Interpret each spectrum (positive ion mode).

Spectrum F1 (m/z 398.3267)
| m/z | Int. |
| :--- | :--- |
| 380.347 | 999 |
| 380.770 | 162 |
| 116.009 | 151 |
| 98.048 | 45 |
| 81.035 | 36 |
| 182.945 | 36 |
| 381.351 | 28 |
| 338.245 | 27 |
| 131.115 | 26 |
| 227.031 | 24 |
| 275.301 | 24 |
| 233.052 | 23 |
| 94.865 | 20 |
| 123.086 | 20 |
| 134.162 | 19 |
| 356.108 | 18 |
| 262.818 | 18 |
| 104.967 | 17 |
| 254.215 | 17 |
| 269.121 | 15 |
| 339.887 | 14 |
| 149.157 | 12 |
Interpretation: Best ion formula, uncertain: C23H44NO4+. Another ion of the same compound would help confirm this. Some main peaks are unassigned, so the spectrum may be mixed. tR 3.4 min.

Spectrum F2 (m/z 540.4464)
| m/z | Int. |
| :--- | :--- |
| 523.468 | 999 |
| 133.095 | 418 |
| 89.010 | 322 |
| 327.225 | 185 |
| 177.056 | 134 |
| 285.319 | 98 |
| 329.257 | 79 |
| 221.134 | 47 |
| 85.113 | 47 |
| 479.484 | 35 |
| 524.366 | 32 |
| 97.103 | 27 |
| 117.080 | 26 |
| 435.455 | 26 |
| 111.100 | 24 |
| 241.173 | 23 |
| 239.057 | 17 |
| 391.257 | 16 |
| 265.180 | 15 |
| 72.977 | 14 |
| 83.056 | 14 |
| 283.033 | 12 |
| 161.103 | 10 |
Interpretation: Ion formula C28H62NO8+; adduct and structure open. This scan alone may not settle the call. tR 3.5 min.

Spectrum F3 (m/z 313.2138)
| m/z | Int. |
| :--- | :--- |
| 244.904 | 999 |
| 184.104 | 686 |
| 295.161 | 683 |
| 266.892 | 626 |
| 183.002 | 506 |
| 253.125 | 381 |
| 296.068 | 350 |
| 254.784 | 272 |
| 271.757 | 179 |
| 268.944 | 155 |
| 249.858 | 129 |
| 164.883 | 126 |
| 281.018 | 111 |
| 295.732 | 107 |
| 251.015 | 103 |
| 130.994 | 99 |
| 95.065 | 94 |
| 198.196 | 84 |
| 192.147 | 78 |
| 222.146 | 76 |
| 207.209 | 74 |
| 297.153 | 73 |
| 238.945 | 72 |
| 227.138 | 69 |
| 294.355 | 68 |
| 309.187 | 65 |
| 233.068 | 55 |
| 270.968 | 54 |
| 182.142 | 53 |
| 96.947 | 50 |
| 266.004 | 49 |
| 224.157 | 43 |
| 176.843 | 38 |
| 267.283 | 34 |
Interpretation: Ion formula C16H34KO3+; adduct and structure open. Another ion of the same compound would help confirm this. Some main peaks are unassigned, so the spectrum may be mixed. tR 3.2 min.

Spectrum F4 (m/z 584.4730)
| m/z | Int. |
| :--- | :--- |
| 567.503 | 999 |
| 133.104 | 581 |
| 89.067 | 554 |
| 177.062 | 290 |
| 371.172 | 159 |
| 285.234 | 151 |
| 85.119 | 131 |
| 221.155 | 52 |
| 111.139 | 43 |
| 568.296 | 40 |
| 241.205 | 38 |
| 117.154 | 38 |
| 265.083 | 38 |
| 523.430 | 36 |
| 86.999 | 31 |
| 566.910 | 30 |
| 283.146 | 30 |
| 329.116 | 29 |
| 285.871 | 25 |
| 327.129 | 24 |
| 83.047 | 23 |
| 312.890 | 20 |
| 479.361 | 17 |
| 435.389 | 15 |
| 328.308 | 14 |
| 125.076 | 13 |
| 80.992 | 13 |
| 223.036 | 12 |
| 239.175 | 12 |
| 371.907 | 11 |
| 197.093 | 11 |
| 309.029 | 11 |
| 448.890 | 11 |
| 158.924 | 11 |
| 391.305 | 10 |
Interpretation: Ion formula C30H66NO9+; adduct and structure open. This scan alone may not settle the call. Some main peaks are unassigned, so the spectrum may be mixed. tR 3.4 min.

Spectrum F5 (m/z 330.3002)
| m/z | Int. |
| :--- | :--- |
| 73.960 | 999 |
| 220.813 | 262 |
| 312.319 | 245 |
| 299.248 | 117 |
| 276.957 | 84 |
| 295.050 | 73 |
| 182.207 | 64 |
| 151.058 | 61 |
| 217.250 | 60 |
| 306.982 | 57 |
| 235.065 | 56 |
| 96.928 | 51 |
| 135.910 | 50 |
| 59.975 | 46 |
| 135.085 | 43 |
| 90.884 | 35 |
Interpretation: Best ion formula, uncertain: C19H40NO3+. This scan alone may not settle the call. Some main peaks are unassigned, so the spectrum may be mixed. tR 3.4 min.

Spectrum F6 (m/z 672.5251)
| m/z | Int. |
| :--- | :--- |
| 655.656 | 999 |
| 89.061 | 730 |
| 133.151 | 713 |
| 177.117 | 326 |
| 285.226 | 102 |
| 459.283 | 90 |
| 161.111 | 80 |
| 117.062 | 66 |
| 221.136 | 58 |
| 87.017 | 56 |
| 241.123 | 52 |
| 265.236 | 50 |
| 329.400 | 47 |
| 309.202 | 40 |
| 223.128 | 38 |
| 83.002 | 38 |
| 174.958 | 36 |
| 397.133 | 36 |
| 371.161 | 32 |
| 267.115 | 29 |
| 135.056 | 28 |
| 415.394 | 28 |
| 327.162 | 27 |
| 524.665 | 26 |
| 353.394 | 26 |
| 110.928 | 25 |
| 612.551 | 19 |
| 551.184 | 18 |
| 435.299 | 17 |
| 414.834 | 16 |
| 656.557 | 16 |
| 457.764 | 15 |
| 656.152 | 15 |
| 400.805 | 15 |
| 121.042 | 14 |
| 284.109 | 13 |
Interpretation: Best ion formula, uncertain: C34H74NO11+. tR 3.2 min.

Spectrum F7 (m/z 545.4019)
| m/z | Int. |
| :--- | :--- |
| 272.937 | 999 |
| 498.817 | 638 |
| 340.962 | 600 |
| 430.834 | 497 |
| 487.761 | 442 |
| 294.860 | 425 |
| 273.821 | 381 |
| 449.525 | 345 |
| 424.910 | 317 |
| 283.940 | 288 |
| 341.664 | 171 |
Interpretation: Best ion formula, uncertain: C28H58NaO8+. Another ion of the same compound would help confirm this. tR 3.6 min.

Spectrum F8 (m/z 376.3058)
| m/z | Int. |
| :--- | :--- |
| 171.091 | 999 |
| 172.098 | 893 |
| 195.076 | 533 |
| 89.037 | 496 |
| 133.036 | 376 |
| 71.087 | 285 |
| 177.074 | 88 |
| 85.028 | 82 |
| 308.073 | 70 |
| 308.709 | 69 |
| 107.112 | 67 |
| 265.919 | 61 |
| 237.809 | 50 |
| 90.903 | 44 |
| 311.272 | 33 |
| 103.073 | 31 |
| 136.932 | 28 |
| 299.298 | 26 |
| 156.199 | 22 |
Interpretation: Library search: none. No confident formula. Fragments with one fitting formula: 171.091 C11H11N2+, 85.028 C4H5O2+. tR 3.3 min.

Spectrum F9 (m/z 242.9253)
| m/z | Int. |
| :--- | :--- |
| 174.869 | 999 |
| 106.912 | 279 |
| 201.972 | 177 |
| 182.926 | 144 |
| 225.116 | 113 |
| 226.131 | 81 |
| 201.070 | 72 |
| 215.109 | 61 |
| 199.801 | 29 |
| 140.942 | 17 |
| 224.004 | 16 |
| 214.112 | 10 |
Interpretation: Reads as inorganic or metal-containing ion. (p = 0.65). tR 3.2 min.

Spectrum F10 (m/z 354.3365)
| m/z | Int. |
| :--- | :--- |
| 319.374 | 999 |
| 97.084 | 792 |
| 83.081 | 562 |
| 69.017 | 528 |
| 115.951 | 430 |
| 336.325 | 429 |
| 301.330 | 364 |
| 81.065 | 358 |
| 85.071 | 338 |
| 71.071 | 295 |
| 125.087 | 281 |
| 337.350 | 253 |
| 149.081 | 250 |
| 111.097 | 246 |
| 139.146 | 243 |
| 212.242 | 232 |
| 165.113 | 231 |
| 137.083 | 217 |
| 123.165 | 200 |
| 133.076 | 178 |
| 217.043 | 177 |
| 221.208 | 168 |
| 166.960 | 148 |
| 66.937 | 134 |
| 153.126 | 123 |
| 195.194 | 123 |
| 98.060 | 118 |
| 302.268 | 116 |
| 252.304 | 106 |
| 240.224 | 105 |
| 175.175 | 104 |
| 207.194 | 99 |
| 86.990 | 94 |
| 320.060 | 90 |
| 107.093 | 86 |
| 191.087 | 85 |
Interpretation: Best ion formula, uncertain: C22H44NO2+. Some main peaks are unassigned, so the spectrum may be mixed. tR 3.6 min.

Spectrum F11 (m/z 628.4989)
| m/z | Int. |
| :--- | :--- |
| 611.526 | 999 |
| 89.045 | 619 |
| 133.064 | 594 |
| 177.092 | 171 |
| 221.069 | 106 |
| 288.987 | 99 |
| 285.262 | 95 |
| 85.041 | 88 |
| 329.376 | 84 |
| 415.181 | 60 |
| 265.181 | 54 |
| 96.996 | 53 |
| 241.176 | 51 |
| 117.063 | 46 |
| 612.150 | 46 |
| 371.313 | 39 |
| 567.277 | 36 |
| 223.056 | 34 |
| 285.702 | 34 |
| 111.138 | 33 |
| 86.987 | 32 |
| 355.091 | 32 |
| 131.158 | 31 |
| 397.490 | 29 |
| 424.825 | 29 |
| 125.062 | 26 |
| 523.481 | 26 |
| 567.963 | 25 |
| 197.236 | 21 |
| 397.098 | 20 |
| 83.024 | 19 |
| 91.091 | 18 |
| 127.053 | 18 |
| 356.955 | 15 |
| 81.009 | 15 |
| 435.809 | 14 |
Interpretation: Ion formula C32H70NO10+; adduct and structure open. This scan alone may not settle the call. tR 3.3 min.

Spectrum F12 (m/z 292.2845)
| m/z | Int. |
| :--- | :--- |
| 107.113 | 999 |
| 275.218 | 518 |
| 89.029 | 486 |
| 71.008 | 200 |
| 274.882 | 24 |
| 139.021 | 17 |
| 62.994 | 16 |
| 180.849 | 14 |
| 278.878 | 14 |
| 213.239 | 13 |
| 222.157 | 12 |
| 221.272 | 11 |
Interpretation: Ion formula C16H38NO3+; adduct and structure open. This scan alone may not settle the call. Some main peaks are unassigned, so the spectrum may be mixed. tR 3.2 min.

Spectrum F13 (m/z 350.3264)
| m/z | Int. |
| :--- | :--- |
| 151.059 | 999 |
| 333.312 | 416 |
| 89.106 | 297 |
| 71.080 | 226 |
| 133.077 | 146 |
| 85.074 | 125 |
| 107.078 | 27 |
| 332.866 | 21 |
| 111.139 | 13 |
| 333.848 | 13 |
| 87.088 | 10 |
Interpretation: Ion formula C19H44NO4+; adduct and structure open. This scan alone may not settle the call. Some main peaks are unassigned, so the spectrum may be mixed. tR 3.2 min.

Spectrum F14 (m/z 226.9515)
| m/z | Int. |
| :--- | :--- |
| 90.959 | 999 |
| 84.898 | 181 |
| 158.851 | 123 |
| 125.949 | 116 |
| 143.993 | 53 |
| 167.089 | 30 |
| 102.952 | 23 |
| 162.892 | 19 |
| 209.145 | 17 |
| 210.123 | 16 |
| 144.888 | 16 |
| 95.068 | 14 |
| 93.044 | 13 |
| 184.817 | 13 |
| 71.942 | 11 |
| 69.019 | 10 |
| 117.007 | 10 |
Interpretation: Reads as inorganic or metal-containing ion. (p = 0.65). tR 3.5 min.

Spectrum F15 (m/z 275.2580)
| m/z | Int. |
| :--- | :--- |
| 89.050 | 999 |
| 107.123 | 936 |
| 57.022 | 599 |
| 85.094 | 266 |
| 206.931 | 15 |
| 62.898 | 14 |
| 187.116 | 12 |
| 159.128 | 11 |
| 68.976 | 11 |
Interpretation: Ion formula C16H35O3+; adduct and structure open. This scan alone may not settle the call. Some main peaks are unassigned, so the spectrum may be mixed. tR 3.3 min.

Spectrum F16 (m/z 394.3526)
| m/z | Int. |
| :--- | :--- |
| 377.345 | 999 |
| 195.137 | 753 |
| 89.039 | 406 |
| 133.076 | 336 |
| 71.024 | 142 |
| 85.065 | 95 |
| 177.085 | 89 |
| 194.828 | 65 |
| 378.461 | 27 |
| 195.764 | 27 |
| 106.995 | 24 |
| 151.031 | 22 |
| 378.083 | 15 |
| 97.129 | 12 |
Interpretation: Ion formula C21H48NO5+; adduct and structure open. This scan alone may not settle the call. Some main peaks are unassigned, so the spectrum may be mixed. tR 3.2 min.

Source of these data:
Sample origin: Komagataella phaffii
Acquired on: Orbitrap ID-X
Run details: method: reverse phase, positive mode, MSn (MS3) on Orbitrap ID-X; material: yeast cells
Study: Komagataella phaffii lipids RP IDX
Repository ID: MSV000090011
